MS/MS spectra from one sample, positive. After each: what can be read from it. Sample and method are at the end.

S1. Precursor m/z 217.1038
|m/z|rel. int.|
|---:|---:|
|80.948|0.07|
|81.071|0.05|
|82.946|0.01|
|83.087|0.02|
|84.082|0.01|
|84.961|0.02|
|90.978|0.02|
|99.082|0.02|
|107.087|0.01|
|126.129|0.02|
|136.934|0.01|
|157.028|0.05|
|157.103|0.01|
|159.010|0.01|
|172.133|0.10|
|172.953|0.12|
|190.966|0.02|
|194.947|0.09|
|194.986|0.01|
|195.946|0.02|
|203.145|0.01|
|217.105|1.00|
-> Low-mass fragments fit 107.087 C8H11+. No formula scored well. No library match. RT = 267 s

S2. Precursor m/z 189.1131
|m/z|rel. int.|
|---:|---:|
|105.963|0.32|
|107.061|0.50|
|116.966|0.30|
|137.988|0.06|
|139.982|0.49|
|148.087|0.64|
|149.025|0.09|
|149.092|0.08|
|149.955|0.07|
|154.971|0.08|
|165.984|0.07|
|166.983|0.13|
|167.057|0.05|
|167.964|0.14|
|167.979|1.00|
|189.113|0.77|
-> Best ion formula, uncertain: C9H17O4+. This spectrum alone may not be enough to confirm it. Much of the strong signal is not assigned to this ion. RT = 267 s

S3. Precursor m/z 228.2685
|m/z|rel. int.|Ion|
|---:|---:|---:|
|95.086|0.02||
|109.101|0.01||
|116.144|0.22|C7H18N+ (C8H16 lost)|
|117.147|0.02||
|148.087|0.02||
|175.151|0.01||
|228.268|1.00|precursor|
-> Ion formula C15H34N+; adduct and structure open. Likely class: Organonitrogen compounds. A better scan would help confirm this. RT = 267 s

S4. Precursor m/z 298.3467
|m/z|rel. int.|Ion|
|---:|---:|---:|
|85.102|0.01|C6H13+|
|89.061|0.01||
|95.087|0.01||
|102.129|0.01||
|186.222|0.16|C12H28N+ (C8H16 lost)|
|187.225|0.03||
|280.239|0.01||
|295.090|0.01||
|298.346|1.00|precursor|
-> Ion formula C20H44N+; adduct and structure open. Likely class: Organonitrogen compounds. A better scan would help confirm this. RT = 267 s

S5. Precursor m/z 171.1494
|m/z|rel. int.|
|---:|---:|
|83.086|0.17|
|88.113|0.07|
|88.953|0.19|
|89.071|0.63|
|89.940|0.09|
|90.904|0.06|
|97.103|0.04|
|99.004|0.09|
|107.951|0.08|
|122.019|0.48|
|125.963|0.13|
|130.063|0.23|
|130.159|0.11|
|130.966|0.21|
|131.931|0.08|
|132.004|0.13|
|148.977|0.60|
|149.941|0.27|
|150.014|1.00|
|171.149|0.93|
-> Best ion formula, uncertain: C9H19N2O+. This spectrum alone may not be enough to confirm it. Much of the strong signal is not assigned to this ion. RT = 268 s

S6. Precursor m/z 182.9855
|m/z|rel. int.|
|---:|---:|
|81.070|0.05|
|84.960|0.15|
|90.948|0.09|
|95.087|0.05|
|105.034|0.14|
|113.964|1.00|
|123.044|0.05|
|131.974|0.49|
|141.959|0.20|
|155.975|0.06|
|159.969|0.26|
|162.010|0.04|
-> Likely inorganic or metal-containing ion. RT = 269 s

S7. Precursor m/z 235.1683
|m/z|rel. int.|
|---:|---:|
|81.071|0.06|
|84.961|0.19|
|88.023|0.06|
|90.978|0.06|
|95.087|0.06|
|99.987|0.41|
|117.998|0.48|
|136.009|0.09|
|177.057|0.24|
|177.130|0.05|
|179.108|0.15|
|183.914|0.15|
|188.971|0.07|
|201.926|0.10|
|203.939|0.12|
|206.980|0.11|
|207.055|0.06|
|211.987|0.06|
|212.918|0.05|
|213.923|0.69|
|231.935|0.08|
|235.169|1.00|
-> Best ion formula, uncertain: C15H23O2+. Possibly formed in the source. Much of the strong signal is not assigned to this ion. RT = 269 s

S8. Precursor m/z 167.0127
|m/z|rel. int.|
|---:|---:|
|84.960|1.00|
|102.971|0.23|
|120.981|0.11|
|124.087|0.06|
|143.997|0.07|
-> Likely inorganic or metal-containing ion. RT = 269 s

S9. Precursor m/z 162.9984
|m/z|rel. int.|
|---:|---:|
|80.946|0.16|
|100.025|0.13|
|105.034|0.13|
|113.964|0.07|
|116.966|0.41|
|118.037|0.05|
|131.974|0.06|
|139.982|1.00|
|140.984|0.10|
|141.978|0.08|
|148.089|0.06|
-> Likely inorganic or metal-containing ion. RT = 269 s

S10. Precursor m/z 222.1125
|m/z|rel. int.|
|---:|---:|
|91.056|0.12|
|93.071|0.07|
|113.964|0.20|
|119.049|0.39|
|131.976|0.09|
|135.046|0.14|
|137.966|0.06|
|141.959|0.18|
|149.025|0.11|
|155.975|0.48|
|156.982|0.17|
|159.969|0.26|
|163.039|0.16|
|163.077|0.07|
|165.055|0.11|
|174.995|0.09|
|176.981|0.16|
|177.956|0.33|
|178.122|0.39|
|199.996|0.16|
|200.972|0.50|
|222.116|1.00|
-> Neutral losses: CO2 to 178.122, C3H9N to 163.039, C5H7NO3 to 93.071. No formula scored well. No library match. RT = 271 s

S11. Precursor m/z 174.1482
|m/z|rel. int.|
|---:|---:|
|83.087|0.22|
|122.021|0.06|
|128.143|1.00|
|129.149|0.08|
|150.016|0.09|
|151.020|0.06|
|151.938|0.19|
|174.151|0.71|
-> Neutral losses: CH2O2 to 128.143. Low-mass fragments fit 128.143 C8H18N+. Tentative formulas, best first: C9H20NO2+ (score 0.09, explains 19%). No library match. RT = 272 s

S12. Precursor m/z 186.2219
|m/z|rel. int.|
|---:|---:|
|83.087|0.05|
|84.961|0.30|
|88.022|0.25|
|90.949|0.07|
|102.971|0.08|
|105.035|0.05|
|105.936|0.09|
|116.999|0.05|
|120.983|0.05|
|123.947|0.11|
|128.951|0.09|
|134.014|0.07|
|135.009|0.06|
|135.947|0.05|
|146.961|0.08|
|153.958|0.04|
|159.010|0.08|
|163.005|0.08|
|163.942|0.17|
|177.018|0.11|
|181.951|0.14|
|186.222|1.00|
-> Ion formula C12H28N+; adduct and structure open. Possibly formed in the source. RT = 273 s

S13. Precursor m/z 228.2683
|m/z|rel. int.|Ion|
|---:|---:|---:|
|84.961|0.01||
|95.086|0.02||
|109.103|0.01||
|116.144|0.20|C7H18N+ (C8H16 lost)|
|117.147|0.02||
|148.087|0.01||
|189.114|0.01||
|228.268|1.00|precursor|
-> Ion formula C15H34N+; adduct and structure open. Likely class: Organonitrogen compounds. A better scan would help confirm this. RT = 273 s

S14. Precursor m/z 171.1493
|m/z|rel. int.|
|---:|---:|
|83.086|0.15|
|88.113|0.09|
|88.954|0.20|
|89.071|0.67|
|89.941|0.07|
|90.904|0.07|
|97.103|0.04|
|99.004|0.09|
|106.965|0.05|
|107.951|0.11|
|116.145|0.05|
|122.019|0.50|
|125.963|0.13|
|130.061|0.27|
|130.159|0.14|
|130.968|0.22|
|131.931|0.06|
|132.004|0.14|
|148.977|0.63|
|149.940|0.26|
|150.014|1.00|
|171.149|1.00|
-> Best ion formula, uncertain: C9H19N2O+. This spectrum alone may not be enough to confirm it. Much of the strong signal is not assigned to this ion. RT = 274 s

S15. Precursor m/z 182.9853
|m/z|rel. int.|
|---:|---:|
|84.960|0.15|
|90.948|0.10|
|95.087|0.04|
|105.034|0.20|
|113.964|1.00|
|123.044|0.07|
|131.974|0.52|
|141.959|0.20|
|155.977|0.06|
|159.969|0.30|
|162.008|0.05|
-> Likely inorganic or metal-containing ion. RT = 274 s

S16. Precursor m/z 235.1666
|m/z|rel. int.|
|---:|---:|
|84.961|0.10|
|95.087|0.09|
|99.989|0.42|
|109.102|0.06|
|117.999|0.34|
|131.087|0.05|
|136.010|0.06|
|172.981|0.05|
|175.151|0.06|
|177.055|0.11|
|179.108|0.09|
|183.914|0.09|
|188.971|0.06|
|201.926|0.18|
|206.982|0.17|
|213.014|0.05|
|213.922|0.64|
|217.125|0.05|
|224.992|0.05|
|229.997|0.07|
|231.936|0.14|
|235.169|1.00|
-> Low-mass fragments fit 109.102 C8H13+. No formula scored well. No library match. RT = 274 s

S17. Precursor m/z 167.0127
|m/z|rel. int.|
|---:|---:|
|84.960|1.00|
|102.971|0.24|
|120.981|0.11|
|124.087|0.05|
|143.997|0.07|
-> Likely inorganic or metal-containing ion. RT = 274 s

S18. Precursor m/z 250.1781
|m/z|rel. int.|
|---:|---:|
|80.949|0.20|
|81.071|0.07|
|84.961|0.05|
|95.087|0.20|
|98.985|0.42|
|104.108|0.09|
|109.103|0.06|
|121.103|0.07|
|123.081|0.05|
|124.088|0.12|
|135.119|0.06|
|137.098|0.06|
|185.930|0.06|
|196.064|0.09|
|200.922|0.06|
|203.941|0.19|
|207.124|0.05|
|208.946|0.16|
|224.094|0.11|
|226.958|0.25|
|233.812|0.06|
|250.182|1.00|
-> Low-mass fragments fit 81.071 C6H9+. No formula scored well. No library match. RT = 275 s

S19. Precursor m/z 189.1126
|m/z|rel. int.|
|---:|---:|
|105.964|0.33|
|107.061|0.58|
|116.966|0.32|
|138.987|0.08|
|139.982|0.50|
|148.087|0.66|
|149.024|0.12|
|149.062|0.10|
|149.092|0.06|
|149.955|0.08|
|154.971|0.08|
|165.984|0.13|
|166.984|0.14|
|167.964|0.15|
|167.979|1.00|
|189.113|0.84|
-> Best ion formula, uncertain: C9H17O4+. This spectrum alone may not be enough to confirm it. Much of the strong signal is not assigned to this ion. RT = 276 s

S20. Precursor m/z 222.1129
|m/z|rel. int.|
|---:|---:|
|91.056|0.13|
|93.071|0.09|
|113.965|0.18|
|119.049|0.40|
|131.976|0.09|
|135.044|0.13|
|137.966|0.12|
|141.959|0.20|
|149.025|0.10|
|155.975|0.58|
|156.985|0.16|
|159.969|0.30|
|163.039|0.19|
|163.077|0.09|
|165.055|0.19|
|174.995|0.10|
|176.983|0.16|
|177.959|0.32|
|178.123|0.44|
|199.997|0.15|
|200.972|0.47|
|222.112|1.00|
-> Ion formula C12H16NO3+; adduct and structure open. Much of the strong signal is not assigned to this ion. RT = 277 s

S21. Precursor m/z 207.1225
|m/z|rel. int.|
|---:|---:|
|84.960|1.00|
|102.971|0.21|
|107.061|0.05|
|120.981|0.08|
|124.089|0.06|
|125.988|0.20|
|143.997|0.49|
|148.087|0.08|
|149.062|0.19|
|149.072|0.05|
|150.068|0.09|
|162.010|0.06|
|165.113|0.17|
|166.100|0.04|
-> Neutral losses: C2H2O to 165.113. Low-mass fragments fit 148.087 C8H10N3+. No formula scored well. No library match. RT = 277 s

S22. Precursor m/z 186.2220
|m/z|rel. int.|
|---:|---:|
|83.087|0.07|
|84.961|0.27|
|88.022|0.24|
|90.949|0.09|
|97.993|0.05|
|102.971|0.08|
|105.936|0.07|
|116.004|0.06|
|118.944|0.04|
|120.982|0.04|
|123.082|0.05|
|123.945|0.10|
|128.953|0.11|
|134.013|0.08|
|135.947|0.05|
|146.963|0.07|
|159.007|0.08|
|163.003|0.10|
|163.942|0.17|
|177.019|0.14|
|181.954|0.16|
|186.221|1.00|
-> Best ion formula, uncertain: C12H28N+. Possibly formed in the source. RT = 278 s

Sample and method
Instrument: Q Exactive
Run type: blank
Project: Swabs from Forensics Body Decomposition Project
